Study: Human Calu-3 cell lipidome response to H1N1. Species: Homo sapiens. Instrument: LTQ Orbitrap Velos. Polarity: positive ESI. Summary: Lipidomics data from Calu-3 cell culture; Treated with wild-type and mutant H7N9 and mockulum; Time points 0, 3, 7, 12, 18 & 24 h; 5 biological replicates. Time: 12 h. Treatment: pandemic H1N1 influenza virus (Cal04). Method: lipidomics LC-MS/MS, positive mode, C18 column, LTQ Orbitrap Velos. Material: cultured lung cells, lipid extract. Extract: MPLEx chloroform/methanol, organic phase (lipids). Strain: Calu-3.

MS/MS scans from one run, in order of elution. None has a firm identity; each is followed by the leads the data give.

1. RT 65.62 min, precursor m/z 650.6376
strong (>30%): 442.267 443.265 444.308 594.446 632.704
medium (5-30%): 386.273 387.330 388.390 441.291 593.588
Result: Ion formula probably C42H84NO3+. Another ion of the same compound would help confirm this.

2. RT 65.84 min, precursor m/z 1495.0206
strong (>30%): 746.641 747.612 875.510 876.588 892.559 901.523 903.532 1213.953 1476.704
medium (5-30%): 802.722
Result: Ion formula probably C81H151NNaO17P2+. Another ion of the same compound would help confirm this. Some main peaks are unassigned, so the spectrum may be mixed.

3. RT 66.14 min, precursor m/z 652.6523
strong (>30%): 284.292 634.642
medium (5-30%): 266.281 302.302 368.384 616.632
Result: A weak lead: Cer 42:0;O2, C42H85NO3, [M+H]+. (p = 0.51).
Peak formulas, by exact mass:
- 634.642 C42H84NO2+ (H2O lost)
- 616.632 C42H82NO+ (2 H2O lost)
- 368.384 C24H50NO+
- 302.302 C18H40NO2+
- 284.292 C18H38NO+
- 266.281 C18H36N+

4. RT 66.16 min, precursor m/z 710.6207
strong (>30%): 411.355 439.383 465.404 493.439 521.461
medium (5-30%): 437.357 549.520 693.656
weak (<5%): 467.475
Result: Ion formula C43H84NO6+; adduct and structure open. This scan alone may not settle the call.

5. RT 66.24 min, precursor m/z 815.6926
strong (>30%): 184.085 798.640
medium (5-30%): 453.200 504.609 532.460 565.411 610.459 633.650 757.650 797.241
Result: A weak lead: SM 42:1;O2, C47H95N2O6P, [M+H]+. (p = 0.58).
Peak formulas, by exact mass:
- 757.650 C44H90N2O5P+ (C3H6O lost)

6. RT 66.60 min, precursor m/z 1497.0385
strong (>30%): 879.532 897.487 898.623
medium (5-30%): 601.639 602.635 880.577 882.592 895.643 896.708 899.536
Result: Ion formula probably C83H152NO17P2+. Some main peaks are unassigned, so the spectrum may be mixed.

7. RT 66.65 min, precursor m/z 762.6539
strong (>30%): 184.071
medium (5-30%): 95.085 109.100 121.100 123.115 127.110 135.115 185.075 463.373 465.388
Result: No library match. No confident formula. Fragments with one fitting formula: 135.115 C10H15+, 127.110 C8H15O+, 123.115 C9H15+, 121.100 C9H13+, 109.100 C8H13+, 95.085 C7H11+.

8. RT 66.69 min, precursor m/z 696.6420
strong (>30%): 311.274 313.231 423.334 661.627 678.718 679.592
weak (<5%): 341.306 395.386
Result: Ion formula C43H86NO5+; adduct and structure open. This scan alone may not settle the call. Some main peaks are unassigned, so the spectrum may be mixed.
